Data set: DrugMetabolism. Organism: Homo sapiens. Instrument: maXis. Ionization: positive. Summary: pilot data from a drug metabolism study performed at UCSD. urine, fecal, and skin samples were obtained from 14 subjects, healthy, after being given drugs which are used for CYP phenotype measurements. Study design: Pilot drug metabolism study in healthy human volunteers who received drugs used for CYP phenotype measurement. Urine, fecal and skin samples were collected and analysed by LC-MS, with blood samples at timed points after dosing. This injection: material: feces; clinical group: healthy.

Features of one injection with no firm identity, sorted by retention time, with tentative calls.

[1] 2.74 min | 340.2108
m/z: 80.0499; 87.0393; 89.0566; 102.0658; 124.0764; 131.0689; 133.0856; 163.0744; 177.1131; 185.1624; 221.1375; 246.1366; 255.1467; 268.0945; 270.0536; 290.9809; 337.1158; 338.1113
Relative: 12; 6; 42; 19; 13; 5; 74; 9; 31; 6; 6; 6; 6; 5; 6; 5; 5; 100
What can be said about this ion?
Fragments with one fitting formula: 124.0764 C7H10NO+, 80.0499 C5H6N+.

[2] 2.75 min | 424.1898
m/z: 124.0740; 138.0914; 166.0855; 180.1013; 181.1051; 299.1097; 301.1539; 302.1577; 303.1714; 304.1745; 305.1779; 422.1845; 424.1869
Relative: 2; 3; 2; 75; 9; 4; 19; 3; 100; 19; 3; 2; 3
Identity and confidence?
Ranked ion formulas (unconfirmed): C20H30N3O5S+, score 0.11.

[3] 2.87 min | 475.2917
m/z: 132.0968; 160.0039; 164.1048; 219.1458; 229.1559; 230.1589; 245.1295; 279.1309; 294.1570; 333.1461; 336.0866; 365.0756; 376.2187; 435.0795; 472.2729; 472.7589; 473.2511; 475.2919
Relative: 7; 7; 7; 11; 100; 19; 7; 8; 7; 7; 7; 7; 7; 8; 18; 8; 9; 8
annotation: -; -; -; -; -; -; -; C14H19N2O4+; -; C17H21N2O5+; -; -; C20H30N3O4+; -; -; -; -; precursor
What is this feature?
Likely formula C25H38N4O5 ([M+H]+, ion C25H39N4O5+). This scan alone may not settle the call.
Ranked candidates for C25H38N4O5 [M+H]+: 0.11 CCC(C)C(NC(=O)C1CCCN1C(=O)C(Cc1ccccc1)NC(=O)C(N)C(C)C)C(=O)O (in silico); 0.04 CC(C)CC(NC(=O)C1CCCN1C(=O)C(Cc1ccccc1)NC(=O)C(N)C(C)C)C(=O)O (in silico); 0.85 something else

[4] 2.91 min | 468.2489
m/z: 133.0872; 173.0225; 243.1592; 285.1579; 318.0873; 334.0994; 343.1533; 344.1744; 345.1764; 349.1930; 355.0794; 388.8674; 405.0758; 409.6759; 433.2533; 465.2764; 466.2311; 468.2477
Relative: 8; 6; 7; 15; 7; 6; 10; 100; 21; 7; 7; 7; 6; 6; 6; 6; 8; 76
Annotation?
Ranked ion formulas (unconfirmed): C26H34N3O5+, score 0.17.

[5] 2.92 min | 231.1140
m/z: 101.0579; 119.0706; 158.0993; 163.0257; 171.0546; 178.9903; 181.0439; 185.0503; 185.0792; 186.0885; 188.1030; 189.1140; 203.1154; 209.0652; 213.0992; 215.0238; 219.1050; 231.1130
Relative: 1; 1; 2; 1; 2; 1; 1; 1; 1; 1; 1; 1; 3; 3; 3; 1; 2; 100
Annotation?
Ion formula probably C13H15N2O2+.

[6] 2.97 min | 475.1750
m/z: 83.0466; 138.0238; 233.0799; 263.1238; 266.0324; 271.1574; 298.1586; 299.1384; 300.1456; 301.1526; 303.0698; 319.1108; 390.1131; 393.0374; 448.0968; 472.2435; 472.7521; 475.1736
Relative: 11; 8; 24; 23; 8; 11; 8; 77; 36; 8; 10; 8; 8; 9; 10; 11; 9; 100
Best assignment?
Losses from the precursor: C6H8O6 to 299.1384.

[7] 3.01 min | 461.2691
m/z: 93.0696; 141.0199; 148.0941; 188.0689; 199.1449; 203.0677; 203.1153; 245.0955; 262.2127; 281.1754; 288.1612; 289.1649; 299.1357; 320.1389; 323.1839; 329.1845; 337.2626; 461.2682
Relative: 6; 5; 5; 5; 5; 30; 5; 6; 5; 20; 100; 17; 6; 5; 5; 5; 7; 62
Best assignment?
Ranked ion formulas (unconfirmed): C22H41N2O6S+, score 0.11. Fragments with one fitting formula: 93.0696 C7H9+.

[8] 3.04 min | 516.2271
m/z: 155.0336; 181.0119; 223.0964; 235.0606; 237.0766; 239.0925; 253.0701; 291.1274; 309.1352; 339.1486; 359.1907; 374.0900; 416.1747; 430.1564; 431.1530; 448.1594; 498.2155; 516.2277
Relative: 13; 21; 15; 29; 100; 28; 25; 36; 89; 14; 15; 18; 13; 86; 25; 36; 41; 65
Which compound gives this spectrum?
Losses from the precursor: H2O to 498.2155, C5H8 to 448.1594.

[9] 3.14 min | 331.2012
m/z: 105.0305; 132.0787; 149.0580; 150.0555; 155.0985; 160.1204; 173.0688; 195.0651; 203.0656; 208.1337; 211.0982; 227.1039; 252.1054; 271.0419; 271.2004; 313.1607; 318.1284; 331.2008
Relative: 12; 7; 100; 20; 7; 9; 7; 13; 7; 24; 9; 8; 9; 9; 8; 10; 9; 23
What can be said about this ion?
Ranked ion formulas (unconfirmed): C19H27N2O3+, score 0.44.

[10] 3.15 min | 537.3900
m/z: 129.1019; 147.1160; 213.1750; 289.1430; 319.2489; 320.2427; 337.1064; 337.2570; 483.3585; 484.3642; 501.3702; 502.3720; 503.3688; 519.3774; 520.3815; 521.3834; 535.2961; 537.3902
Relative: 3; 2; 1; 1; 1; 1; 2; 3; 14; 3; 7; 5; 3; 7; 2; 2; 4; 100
annotation: C6H13N2O+; C11H15+; -; C17H21O4+; -; C16H34NO5+; -; C17H37O6+; C30H47N2O3+; -; C30H49N2O4+; -; -; C30H51N2O5+; -; -; -; precursor
Which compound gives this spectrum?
Likely Lys-CA, CC(CCC(=O)NC(CCCCN)C(=O)O)C1CCC2C3C(O)CC4CC(O)CCC4(C)C3CC(O)C12C or a close isomer (C30H52N2O6, [M+H]+). Likely class: Steroids and steroid derivatives.
Ranked candidates for C30H52N2O6 [M+H]+: 0.31 Lys-CA, CC(CCC(=O)NC(CCCCN)C(=O)O)C1CCC2C3C(O)CC4CC(O)CCC4(C)C3CC(O)C12C; 0.03 CC(CCC(=O)NC(CCCCN)C(=O)O)C1C(O)CC2C3C(O)CC4CC(O)CCC4(C)C3CCC21C (in silico); 0.66 something else

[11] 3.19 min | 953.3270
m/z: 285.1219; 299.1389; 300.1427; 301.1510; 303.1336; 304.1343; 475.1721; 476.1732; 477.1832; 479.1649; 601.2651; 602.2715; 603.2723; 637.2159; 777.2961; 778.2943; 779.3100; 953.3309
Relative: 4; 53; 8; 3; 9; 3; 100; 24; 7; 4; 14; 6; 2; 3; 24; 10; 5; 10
annotation: -; C17H19N2O3+; -; -; C16H19N2O4+; -; -; -; -; -; -; -; -; -; C39H45N4O13+; -; -; precursor
Which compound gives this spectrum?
Likely formula C45H52N4O19 ([M+H]+, ion C45H53N4O19+).

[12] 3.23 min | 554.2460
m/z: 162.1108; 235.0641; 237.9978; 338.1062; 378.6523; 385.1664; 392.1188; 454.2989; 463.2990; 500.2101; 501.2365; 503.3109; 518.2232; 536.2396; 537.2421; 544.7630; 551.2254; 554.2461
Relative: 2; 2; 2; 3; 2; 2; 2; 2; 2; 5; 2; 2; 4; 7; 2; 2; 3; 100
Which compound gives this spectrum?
Losses from the precursor: 2 H2O to 518.2232, 3 H2O to 500.2101.

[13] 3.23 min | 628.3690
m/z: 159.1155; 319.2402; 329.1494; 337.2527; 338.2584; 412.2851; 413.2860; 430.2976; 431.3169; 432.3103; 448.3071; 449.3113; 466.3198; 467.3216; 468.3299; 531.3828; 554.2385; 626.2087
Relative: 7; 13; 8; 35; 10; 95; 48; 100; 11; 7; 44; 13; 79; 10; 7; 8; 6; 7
annotation: C12H15+; C24H31+; C23H21O2+; C24H33O+; -; C19H42NO8+; C23H41O6+; -; -; C26H42NO4+; C26H42NO5+; -; -; -; C26H46NO6+; -; -; -
Annotation?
Likely formula C32H53NO11 ([M+H]+, ion C32H54NO11+). Likely class: Steroids and steroid derivatives.
Ranked candidates for C32H53NO11 [M+H]+: 0.08 CC(CCC(=O)NCC(=O)O)C1CCC2C3C(O)CC4CC(OC5OC(CO)C(O)C(O)C5O)CCC4(C)C3CC(O)C12C (in silico); 0.05 CC(CCC(=O)NCC(=O)O)C1CCC2C3C(O)CC4CC(O)CCC4(C)C3CC(OC3OC(CO)C(O)C(O)C3O)C12C (in silico); 0.03 CC(CCC(=O)NCC(=O)O)C1CCC2C3C(OC4OC(CO)C(O)C(O)C4O)CC4CC(O)CCC4(C)C3CC(O)C12C (in silico); 0.84 something else

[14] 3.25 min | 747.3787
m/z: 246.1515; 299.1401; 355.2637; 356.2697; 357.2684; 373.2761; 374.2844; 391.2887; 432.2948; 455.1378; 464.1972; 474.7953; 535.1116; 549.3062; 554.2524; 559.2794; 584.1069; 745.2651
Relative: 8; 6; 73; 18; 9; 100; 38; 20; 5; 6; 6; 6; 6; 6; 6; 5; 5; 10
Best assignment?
Ion formula C36H59O16+; adduct and structure open. This scan alone may not settle the call.

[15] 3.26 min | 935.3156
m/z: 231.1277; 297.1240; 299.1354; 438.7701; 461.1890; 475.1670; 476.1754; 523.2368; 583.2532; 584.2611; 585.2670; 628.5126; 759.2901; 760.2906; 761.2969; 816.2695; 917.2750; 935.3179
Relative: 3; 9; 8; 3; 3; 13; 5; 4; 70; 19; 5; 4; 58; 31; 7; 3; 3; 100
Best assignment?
Ion formula probably C45H51N4O18+.

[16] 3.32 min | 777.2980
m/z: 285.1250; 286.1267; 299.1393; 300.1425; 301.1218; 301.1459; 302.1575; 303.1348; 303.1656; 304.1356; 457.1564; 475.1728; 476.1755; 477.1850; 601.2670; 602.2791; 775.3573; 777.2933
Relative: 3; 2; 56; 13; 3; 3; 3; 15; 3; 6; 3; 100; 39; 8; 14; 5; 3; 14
annotation: -; -; -; -; -; -; -; -; -; -; -; -; -; -; -; C34H40N3O7+; -; precursor
Annotation?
Likely formula C39H44N4O13 ([M+H]+, ion C39H45N4O13+).

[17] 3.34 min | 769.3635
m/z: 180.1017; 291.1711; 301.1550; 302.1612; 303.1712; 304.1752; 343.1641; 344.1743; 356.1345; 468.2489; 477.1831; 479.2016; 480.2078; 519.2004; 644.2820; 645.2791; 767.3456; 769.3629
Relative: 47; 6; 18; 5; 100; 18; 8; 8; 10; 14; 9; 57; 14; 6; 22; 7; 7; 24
annotation: C10H14NO2+; -; -; -; -; -; C19H23N2O4+; C22H22N3O+; C16H22NO8+; -; -; -; -; C30H31O8+; -; -; -; precursor
Identity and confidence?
Likely formula C39H52N4O12 ([M+H]+, ion C39H53N4O12+). Likely class: Tetrapyrroles and derivatives.

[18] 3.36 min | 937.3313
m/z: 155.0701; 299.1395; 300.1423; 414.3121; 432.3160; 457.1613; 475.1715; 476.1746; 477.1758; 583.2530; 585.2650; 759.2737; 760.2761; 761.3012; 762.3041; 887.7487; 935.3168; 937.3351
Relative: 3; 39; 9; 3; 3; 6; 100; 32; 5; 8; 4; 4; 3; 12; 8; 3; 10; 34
annotation: -; -; -; -; -; -; -; -; -; -; -; -; -; C39H45N4O12+; -; -; -; precursor
Identity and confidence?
[M+H]+ of C45H52N4O18; a weak lead is Bilirubin diglucuronide, C=CC1=C(C)C(=Cc2[nH]c(Cc3[nH]c(C=C4NC(=O)C(C)=C4C=C)c(C)c3CCC(=O)OC3OC(C(=O)O)C(O)C(O)C3O)c(CCC(=O)OC3OC(C(=O)O)C(O)C(O)C3O)c2C)NC1=O or something close to it. Likely class: Tetrapyrroles and derivatives.
Ranked candidates for C45H52N4O18 [M+H]+: 0.30 Bilirubin diglucuronide, C=CC1=C(C)C(=Cc2[nH]c(Cc3[nH]c(C=C4NC(=O)C(C)=C4C=C)c(C)c3CCC(=O)OC3OC(C(=O)O)C(O)C(O)C3O)c(CCC(=O)OC3OC(C(=O)O)C(O)C(O)C3O)c2C)NC1=O; 0.04 C=CC1=C(C)C(OC(=O)C2OC(O)C(O)C(O)C2O)=NC1=Cc1[nH]c(Cc2[nH]c(C=C3N=C(OC(=O)C4OC(O)C(O)C(O)C4O)C(C=C)=C3C)c(C)c2CCC(=O)O)c(CCC(=O)O)c1C; 0.66 something else

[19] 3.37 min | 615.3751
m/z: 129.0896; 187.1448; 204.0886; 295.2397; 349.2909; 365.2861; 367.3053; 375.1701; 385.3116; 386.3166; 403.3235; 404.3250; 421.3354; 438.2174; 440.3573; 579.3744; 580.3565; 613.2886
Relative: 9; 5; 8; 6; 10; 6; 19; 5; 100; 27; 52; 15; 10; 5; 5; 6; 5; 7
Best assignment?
Likely formula C32H54O11 ([M+H]+, ion C32H55O11+).

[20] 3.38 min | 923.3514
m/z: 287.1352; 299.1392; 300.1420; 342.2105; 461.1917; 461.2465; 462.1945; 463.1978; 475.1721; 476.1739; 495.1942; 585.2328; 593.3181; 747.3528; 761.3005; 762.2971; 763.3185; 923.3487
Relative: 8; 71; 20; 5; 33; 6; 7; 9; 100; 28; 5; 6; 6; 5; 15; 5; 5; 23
annotation: -; -; -; C14H32NO8+; -; -; -; -; -; -; -; -; -; -; C39H45N4O12+; -; -; precursor
What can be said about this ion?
Likely formula C45H54N4O17 ([M+H]+, ion C45H55N4O17+). This scan alone may not settle the call.

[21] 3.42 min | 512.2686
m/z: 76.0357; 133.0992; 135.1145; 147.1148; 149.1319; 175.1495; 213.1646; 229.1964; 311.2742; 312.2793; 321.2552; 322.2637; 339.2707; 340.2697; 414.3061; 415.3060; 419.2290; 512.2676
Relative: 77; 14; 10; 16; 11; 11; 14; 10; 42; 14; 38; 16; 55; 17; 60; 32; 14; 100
annotation: -; C10H13+; -; C11H15+; C11H17+; C10H23S+; -; C14H29S+; -; -; C24H33+; -; C21H39OS+; -; -; -; -; precursor
What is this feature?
Ion formula probably C26H42NO7S+. Likely class: Steroids and steroid derivatives.

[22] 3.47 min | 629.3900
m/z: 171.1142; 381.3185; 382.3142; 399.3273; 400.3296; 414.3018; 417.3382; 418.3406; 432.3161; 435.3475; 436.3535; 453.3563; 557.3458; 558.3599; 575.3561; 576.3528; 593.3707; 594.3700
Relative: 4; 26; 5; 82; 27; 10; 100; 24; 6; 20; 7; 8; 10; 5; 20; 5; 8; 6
annotation: -; -; -; C27H43O2+; -; -; C27H45O3+; -; -; C27H47O4+; -; C27H49O5+; C33H49O7+; -; C33H51O8+; -; C33H53O9+; -
Annotation?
Likely formula C33H56O11 ([M+H]+, ion C33H57O11+). Likely class: Steroids and steroid derivatives.

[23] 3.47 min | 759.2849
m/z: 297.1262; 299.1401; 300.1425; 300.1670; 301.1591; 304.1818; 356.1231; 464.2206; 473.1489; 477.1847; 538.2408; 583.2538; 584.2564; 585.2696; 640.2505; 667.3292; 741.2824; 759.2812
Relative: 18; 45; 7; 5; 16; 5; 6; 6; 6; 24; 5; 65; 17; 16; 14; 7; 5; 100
annotation: -; -; -; -; -; C20H22N3+; C18H18N3O5+; -; -; -; -; C33H35N4O6+; -; -; -; -; -; precursor
Annotation?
Likely formula C39H42N4O12 ([M+H]+, ion C39H43N4O12+). Likely class: Tetrapyrroles and derivatives. This scan alone may not settle the call.

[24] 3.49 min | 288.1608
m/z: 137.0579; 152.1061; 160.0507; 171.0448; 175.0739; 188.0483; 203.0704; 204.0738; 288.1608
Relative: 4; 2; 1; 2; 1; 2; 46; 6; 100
annotation: C8H9O2+; -; -; C11H7O2+; -; -; C12H11O3+; -; precursor
What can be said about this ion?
Ion formula probably C17H22NO3+.

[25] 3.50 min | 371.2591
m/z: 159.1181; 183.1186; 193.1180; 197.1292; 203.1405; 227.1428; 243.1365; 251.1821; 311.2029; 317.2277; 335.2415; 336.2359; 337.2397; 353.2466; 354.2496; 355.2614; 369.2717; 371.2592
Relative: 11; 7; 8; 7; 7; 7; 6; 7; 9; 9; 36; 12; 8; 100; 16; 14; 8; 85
annotation: -; -; -; -; C14H19O+; C16H19O+; C16H19O2+; -; -; C24H29+; -; -; -; C24H33O2+; -; -; -; precursor
Identity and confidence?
Ion formula probably C24H35O3+. Possibly formed in the source.
